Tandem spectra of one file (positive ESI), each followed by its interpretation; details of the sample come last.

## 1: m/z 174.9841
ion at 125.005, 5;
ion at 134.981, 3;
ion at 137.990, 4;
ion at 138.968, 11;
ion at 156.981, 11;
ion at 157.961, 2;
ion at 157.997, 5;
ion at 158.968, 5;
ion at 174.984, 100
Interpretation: Reads as inorganic or metal-containing ion. A better scan would help confirm this. tR 143 s.

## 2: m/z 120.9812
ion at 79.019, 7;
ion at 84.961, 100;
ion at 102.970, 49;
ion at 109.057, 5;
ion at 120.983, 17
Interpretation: Reads as inorganic or metal-containing ion. A better scan would help confirm this. tR 134 s.

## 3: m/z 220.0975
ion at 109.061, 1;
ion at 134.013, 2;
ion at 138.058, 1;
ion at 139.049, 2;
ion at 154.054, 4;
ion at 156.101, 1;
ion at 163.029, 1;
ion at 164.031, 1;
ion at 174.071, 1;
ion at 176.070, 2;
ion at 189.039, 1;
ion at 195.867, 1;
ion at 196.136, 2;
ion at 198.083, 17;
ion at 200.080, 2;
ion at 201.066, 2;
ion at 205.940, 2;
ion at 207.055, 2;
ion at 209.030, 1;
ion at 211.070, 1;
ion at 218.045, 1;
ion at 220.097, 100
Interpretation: Tentative composition C12H14NO3+. A better scan would help confirm this. tR 140 s.

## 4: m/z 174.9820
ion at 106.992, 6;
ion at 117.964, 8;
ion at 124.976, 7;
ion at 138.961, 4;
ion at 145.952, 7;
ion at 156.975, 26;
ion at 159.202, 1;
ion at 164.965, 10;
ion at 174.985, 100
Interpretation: Reads as inorganic or metal-containing ion. A better scan would help confirm this. tR 145 s.

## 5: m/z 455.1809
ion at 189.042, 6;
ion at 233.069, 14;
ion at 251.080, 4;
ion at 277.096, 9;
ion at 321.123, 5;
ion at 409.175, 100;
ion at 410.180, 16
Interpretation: Reads as metal adduct ion. tR 148 s.

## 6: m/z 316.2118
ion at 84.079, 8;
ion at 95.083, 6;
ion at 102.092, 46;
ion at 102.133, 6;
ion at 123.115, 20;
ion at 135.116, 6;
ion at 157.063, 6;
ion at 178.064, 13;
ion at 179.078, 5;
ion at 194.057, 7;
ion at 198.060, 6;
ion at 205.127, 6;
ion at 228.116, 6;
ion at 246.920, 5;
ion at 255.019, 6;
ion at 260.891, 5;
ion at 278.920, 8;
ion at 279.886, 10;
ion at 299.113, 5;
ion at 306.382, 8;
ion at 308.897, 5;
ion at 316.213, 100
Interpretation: Composition C16H30NO5+; not identified further. A better scan would help confirm this. tR 134 s.

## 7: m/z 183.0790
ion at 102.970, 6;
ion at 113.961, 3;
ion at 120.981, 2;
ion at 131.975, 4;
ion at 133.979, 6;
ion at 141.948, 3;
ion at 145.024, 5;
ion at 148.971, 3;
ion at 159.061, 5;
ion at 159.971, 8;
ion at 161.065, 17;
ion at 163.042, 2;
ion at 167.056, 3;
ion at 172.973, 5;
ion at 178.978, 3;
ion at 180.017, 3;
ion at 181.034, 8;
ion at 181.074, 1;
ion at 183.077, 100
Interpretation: Reads as inorganic or metal-containing ion. A better scan would help confirm this. tR 141 s.

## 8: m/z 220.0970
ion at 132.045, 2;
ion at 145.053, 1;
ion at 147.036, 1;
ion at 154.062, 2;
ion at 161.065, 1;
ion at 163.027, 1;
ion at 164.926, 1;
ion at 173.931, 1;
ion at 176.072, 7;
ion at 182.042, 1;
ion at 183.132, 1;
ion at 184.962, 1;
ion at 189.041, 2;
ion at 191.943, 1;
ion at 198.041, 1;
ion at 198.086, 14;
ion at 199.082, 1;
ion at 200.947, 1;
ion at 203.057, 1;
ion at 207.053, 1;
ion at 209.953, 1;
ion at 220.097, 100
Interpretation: Tentative composition C12H14NO3+. A better scan would help confirm this. tR 141 s.

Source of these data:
Species: Homo sapiens
Acquired on: maXis
Extract: ethanol-water 1:1
Clinical group: healthy
Material: facial skin swab
Method: C18 reverse phase, ESI positive, maXis
Title: Shiseido skin samples
